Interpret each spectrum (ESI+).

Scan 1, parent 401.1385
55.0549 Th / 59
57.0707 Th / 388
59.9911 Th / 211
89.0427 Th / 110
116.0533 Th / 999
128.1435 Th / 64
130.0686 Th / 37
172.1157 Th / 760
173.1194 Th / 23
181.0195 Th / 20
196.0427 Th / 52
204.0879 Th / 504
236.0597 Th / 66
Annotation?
Candidate ion formulas, none certain: C17H25N2O7S+, score 0.19. Small ions: 128.1435 C8H18N+, 57.0707 C4H9+, 55.0549 C4H7+. Retention 28.8 min.

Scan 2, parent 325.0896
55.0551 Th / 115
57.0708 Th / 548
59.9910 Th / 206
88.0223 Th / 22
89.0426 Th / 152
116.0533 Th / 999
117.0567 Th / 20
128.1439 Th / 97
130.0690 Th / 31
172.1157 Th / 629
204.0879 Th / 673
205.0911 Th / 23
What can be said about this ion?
Small ions: 57.0708 C4H9+, 55.0551 C4H7+. Retention 28.8 min.

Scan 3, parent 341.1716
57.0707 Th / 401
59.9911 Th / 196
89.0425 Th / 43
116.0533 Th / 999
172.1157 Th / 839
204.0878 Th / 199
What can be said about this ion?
Candidate ion formulas, none certain: C17H29N2OS2+, score 0.84. Top candidate: [M+H]+ of C17H28N2OS2. Small ions: 57.0707 C4H9+. Retention 28.8 min.

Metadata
Source given for the study: environmental samples
Method: hydroxyl derivatization
Dataset: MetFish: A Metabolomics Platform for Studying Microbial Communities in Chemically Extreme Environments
